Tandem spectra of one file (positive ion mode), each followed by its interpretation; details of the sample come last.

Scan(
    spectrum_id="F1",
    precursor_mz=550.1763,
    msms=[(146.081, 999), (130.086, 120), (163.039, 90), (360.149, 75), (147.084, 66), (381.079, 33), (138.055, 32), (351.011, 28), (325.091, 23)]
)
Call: The ion is C22H32NO15+. This scan alone may not settle the call. Confidence 0.97.

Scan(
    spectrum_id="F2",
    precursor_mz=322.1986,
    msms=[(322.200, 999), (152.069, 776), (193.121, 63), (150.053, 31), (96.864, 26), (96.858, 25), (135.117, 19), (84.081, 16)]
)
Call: Best ion formula, uncertain: C16H29NNaO4+. Confidence 0.65.
Assigned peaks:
- 150.053 C6H9NNaO2+
- 152.069 C6H11NNaO2+
- 193.121 C10H18NaO2+
- 322.200 C16H29NNaO4+ (precursor)

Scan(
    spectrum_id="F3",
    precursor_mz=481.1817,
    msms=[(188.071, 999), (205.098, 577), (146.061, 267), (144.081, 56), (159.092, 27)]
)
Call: Formula candidates: C22H29N2O10+, score 0.55. Top candidate: [M+H]+ of C22H28N2O10. Assuming C22H29N2O10+: fragments: 205.098 C11H13N2O2+, 188.071 C11H10NO2+, 146.061 C9H8NO+, 144.081 C10H10N+.
